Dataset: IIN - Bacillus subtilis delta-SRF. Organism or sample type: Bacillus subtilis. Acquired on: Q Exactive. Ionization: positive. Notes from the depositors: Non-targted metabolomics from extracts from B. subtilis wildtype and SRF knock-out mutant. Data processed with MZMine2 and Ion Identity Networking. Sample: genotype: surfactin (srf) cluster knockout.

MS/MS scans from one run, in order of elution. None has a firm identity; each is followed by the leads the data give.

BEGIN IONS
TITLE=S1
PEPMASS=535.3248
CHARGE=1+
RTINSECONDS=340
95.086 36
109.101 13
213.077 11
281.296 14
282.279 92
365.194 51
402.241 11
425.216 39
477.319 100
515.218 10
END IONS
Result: By mass alone: 109.101 C8H13+, 95.086 C7H11+.

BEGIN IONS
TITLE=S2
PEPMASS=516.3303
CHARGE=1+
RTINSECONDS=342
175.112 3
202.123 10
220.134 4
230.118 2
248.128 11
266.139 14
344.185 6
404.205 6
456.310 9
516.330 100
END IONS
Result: Mass differences fit C2H4O2 to 456.310. Tentative formulas, best first: C30H46NO6+ (95% of fragment height); C23H51NO9P+ (100% of fragment height).

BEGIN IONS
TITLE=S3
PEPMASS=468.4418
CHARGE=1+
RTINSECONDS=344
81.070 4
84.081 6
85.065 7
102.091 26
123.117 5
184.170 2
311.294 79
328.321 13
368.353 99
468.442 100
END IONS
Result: Likely CCCCCCCCCCCCCCCCCC(=O)OCCN1C(C)(C)CC(O)CC1(C)C or a close isomer (C29H57NO3, [M+H]+). Confidence 0.71.
Assigned peaks: 81.070 = C6H9+ | 84.081 = C5H10N+ | 85.065 = C5H9O+ | 102.091 = C5H12NO+ | 123.117 = C9H15+ | 311.294 = C20H39O2+ loss of C9H19NO | 328.321 = C20H42NO2+ loss of C9H16O | 368.353 = C23H46NO2+ loss of C6H12O | 468.442 = C29H58NO3+ (precursor)
Candidates for C29H57NO3 [M+H]+, with the chance of each: CCCCCCCCCCCCCCCCCC(=O)OCCN1C(C)(C)CC(O)CC1(C)C (71%) | not listed (29%)

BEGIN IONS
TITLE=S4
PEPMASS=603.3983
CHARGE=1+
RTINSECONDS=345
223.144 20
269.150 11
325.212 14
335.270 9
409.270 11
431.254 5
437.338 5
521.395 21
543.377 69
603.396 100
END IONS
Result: Ion formula probably C32H56N2NaO7+. Confidence 0.66.
Assigned peaks: 431.254 = C22H36N2NaO5+ loss of C10H20O2 | 543.377 = C30H52N2NaO5+ loss of C2H4O2 | 603.396 = C32H56N2NaO7+ (precursor)

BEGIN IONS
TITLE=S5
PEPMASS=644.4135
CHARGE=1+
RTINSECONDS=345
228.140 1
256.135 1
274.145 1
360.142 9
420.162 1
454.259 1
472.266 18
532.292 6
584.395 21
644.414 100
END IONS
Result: Mass differences fit C2H4O2 to 584.395. Tentative formulas, best first: C35H59NNaO8+ (96% of fragment height).

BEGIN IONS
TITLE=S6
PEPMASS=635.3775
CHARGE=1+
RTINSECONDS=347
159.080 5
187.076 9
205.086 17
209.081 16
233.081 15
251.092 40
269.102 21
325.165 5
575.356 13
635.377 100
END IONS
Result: Mass differences fit C2H4O2 to 575.356. Tentative formulas, best first: C33H56NaO10+ (100% of fragment height); C35H55O10+ (98% of fragment height).

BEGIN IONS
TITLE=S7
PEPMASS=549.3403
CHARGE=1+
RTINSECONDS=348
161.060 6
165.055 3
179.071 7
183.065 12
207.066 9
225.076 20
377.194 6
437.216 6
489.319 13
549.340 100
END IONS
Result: Mass differences fit C2H4O2 to 489.319. Tentative formulas, best first: C31H49O8+ (100% of fragment height).

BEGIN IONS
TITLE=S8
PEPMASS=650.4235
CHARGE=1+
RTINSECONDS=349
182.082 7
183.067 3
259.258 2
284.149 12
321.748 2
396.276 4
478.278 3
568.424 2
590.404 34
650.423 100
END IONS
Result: Likely formula C34H61NO9 ([M+Na]+, ion C34H61NNaO9+). Confidence 0.82.
Assigned peaks: 182.082 = C9H12NO3+ | 183.067 = C9H11O4+ | 478.278 = C24H41NNaO7+ loss of C10H20O2 | 590.404 = C32H57NNaO7+ loss of C2H4O2 | 650.423 = C34H61NNaO9+ (precursor)

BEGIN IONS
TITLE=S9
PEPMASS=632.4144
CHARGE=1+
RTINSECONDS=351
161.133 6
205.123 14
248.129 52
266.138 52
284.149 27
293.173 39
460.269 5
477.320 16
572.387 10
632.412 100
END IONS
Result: Ion formula probably C34H59NNaO8+. Another ion of the same compound would help confirm this. Confidence 0.80.
Assigned peaks: 161.133 = C12H17+ | 205.123 = C13H17O2+ | 248.129 = C14H18NO3+ | 460.269 = C24H39NNaO6+ loss of C10H20O2 | 632.412 = C34H59NNaO8+ (precursor)

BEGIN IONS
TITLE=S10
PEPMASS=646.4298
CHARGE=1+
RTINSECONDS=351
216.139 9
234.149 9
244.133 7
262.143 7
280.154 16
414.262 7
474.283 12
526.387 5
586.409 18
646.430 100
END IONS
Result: Likely formula C35H61NO8 ([M+Na]+, ion C35H61NNaO8+). Confidence 0.76.
Assigned peaks: 216.139 = C14H18NO+ | 234.149 = C14H20NO2+ | 244.133 = C15H18NO2+ | 414.262 = C23H37NNaO4+ | 474.283 = C25H41NNaO6+ loss of C10H20O2 | 586.409 = C33H57NNaO6+ loss of C2H4O2 | 646.430 = C35H61NNaO8+ (precursor)

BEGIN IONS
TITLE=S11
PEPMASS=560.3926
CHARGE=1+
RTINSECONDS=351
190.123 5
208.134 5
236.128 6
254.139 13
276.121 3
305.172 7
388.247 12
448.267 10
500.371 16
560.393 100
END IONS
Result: Ion formula probably C31H55NNaO6+. Confidence 0.66.
Assigned peaks: 190.123 = C12H16NO+ | 208.134 = C12H18NO2+ | 236.128 = C13H18NO3+ | 276.121 = C13H19NNaO4+ | 305.172 = C16H26NaO4+ | 388.247 = C21H35NNaO4+ loss of C10H20O2 | 448.267 = C23H39NNaO6+ loss of C8H16 | 500.371 = C29H51NNaO4+ loss of C2H4O2 | 560.393 = C31H55NNaO6+ (precursor)

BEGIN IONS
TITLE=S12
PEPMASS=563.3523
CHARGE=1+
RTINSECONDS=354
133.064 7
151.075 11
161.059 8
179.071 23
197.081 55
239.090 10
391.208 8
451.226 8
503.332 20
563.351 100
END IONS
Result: Mass differences fit C2H4O2 to 503.332. Tentative formulas, best first: C31H51N2O5S+ (85% of fragment height).

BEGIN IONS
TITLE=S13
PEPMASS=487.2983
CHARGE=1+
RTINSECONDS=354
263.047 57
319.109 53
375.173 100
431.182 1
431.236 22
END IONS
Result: [M+H]+ of C29H43O4P; best candidate, uncertain: CC(C)(C)c1cc2c(c(C(C)(C)C)c1)OP(=O)(O)Oc1c(cc(C(C)(C)C)cc1C(C)(C)C)C2. Likely class: Organic phosphoric acids and derivatives. Confidence 0.54.
Assigned peaks: 263.047 = C13H12O4P+ | 319.109 = C17H20O4P+ loss of C12H24 | 375.173 = C21H28O4P+ loss of C8H16 | 431.236 = C25H36O4P+ loss of C4H8
Candidates for C29H43O4P [M+H]+, with the chance of each: CC(C)(C)c1cc2c(c(C(C)(C)C)c1)OP(=O)(O)Oc1c(cc(C(C)(C)C)cc1C(C)(C)C)C2 (54%) | CC(C)(C)c1ccc2c(C(C)(C)C)c1Cc1c(C(C)(C)C)ccc(c1C(C)(C)C)OP(=O)(O)O2 (4%) | COP1(=O)Oc2c(cc(C(C)(C)C)cc2C(C)(C)C)-c2cc(C(C)(C)C)cc(C(C)(C)C)c2O1 (4%) | CC(C)(C)c1cc2c(c(C(C)(C)C)c1)Cc1c(cc(C(C)(C)C)cc1C(C)(C)C)OP(=O)(O)O2 (4%) | not listed (34%)

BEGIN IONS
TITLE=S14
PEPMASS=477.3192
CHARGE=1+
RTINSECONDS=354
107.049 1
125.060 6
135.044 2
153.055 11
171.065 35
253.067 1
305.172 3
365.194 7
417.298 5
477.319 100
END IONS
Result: Likely formula C26H46O6 ([M+Na]+, ion C26H46NaO6+). Confidence 0.89.
Assigned peaks: 125.060 = C7H9O2+ | 135.044 = C8H7O2+ | 153.055 = C8H9O3+ | 171.065 = C8H11O4+ | 305.172 = C16H26NaO4+ loss of C10H20O2 | 365.194 = C18H30NaO6+ loss of C8H16 | 417.298 = C24H42NaO4+ loss of C2H4O2 | 477.319 = C26H46NaO6+ (precursor)
Candidates for C26H46O6 [M+Na]+, with the chance of each: CCCCC(CC)COC(=O)C1CCC(OC(C)=O)CC1C(=O)OCC(CC)CCCC (in silico) (6%) | CCCCC(CC)COC(=O)C1CC(OC(C)=O)CC(C(=O)OCC(CC)CCCC)C1 (in silico) (4%) | not listed (90%)

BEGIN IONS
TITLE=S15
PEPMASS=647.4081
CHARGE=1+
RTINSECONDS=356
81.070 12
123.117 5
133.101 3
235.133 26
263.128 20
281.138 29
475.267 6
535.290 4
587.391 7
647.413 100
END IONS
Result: Ion formula probably C35H60NaO9+. A better scan would help confirm this. Confidence 0.69.
Assigned peaks: 81.070 = C6H9+ | 123.117 = C9H15+ | 133.101 = C10H13+ | 235.133 = C14H19O3+ | 475.267 = C25H40NaO7+ loss of C10H20O2 | 535.290 = C27H44NaO9+ loss of C8H16 | 587.391 = C33H56NaO7+ loss of C2H4O2 | 647.413 = C35H60NaO9+ (precursor)

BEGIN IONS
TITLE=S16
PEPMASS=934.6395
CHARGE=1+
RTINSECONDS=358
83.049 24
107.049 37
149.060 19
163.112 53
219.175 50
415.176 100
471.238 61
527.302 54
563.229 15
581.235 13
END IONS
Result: [M+NH4]+ of C56H84O10; best candidate, uncertain: CC(C)(C)c1cc(CCC(=O)OCC(CO)(COC(=O)CCc2cc(C(C)(C)C)c(O)c(C(C)(C)C)c2)COC(=O)CCc2cc(C(C)(C)C)c(O)c(C(C)(C)C)c2)cc(C(C)(C)C)c1O. Likely class: Benzene and substituted derivatives. Confidence 0.65.
Assigned peaks: 83.049 = C5H7O+ | 107.049 = C7H7O+ | 149.060 = C9H9O2+ | 163.112 = C11H15O+ | 219.175 = C15H23O+ | 415.176 = C23H27O7+ | 471.238 = C27H35O7+ | 527.302 = C31H43O7+ | 581.235 = C32H37O10+
Candidates for C56H84O10 [M+NH4]+, with the chance of each: CC(C)(C)c1cc(CCC(=O)OCC(CO)(COC(=O)CCc2cc(C(C)(C)C)c(O)c(C(C)(C)C)c2)COC(=O)CCc2cc(C(C)(C)C)c(O)c(C(C)(C)C)c2)cc(C(C)(C)C)c1O (65%) | not listed (35%)

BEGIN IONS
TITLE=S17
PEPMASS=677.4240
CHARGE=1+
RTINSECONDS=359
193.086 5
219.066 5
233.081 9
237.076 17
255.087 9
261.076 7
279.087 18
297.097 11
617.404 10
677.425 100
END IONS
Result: Mass differences fit C2H4O2 to 617.404. Tentative formulas, best first: C38H61O10+ (96% of fragment height).

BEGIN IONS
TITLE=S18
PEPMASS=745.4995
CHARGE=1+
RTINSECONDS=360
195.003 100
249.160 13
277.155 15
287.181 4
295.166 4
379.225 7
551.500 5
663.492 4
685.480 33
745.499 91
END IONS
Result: Ion formula probably C38H75NaO10P+. Confidence 0.54.
Assigned peaks: 195.003 = C3H9NaO6P+ | 685.480 = C36H71NaO8P+ loss of C2H4O2 | 745.499 = C38H75NaO10P+ (precursor)

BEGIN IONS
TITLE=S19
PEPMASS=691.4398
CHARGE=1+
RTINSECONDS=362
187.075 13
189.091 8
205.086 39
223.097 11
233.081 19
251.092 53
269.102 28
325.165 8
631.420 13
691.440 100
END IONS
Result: Mass differences fit C2H4O2 to 631.420. Tentative formulas, best first: C39H63O10+ (100% of fragment height).

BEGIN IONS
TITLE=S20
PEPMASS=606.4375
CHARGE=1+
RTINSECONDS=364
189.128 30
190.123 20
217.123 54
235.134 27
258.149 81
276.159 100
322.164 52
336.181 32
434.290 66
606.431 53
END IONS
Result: Tentative formulas, best first: C35H60NO7+ (98% of fragment height).

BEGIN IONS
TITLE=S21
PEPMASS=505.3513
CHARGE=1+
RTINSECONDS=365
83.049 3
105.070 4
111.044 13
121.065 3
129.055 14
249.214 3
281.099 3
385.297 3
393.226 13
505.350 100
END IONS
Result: Ion formula probably C28H50NaO6+. Confidence 0.51.
Assigned peaks: 83.049 = C5H7O+ | 105.070 = C8H9+ | 111.044 = C6H7O2+ | 121.065 = C8H9O+ | 129.055 = C6H9O3+ | 281.099 = C12H18NaO6+ | 385.297 = C22H41O5+ loss of C6H9NaO | 393.226 = C20H34NaO6+ loss of C8H16 | 505.350 = C28H50NaO6+ (precursor)

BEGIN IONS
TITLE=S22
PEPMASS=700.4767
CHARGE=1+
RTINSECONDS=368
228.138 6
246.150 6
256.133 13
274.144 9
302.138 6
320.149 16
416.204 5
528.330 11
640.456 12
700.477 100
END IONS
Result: Mass differences fit C2H4O2 to 640.456. Tentative formulas, best first: C41H66NO8+ (100% of fragment height).

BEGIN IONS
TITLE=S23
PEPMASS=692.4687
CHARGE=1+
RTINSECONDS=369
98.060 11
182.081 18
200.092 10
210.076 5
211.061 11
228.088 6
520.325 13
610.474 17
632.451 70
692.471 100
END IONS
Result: Likely formula C37H67NO9 ([M+Na]+, ion C37H67NNaO9+). Confidence 0.86.
Assigned peaks: 98.060 = C5H8NO+ | 182.081 = C9H12NO3+ | 200.092 = C9H14NO4+ | 210.076 = C10H12NO4+ | 211.061 = C10H11O5+ | 228.088 = C10H14NO5+ | 520.325 = C27H47NNaO7+ loss of C10H20O2 | 632.451 = C35H63NNaO7+ loss of C2H4O2 | 692.471 = C37H67NNaO9+ (precursor)

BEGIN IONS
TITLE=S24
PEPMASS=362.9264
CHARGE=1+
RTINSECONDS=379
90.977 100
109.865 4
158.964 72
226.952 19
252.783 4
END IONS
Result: Likely inorganic or metal-containing ion. Confidence 0.80.

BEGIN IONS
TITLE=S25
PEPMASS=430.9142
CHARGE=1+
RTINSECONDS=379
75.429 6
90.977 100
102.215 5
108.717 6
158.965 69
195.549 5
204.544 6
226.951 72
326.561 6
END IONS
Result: Likely inorganic or metal-containing ion. Confidence 0.80.

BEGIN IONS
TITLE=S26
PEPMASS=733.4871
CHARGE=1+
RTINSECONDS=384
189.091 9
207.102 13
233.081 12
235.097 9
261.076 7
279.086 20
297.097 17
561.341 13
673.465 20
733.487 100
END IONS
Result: Mass differences fit C2H4O2 to 673.465. Tentative formulas, best first: C42H69O10+ (100% of fragment height).

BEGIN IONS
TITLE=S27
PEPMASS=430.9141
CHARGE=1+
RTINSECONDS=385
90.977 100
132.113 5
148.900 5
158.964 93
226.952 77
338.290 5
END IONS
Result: Likely inorganic or metal-containing ion. Confidence 0.80.

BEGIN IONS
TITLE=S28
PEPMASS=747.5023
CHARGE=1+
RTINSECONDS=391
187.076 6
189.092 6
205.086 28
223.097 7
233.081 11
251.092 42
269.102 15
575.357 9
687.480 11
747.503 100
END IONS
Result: Mass differences fit C2H4O2 to 687.480. Tentative formulas, best first: C43H71O10+ (100% of fragment height).

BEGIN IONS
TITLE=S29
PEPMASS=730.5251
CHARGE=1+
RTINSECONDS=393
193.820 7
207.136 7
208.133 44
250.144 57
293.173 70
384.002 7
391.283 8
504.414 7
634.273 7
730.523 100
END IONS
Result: Tentative formulas, best first: C41H73NNaO8+ (83% of fragment height).

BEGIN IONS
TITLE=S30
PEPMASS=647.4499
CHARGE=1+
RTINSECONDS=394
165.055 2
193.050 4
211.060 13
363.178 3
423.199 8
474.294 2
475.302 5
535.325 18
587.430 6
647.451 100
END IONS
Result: Likely formula C36H64O8 ([M+Na]+, ion C36H64NaO8+). Likely class: Carboxylic acids and derivatives. Confidence 0.86.
Assigned peaks: 165.055 = C9H9O3+ | 193.050 = C10H9O4+ | 211.060 = C10H11O5+ | 363.178 = C18H28NaO6+ | 423.199 = C20H32NaO8+ | 475.302 = C26H44NaO6+ loss of C10H20O2 | 535.325 = C28H48NaO8+ loss of C8H16 | 587.430 = C34H60NaO6+ loss of C2H4O2 | 647.451 = C36H64NaO8+ (precursor)
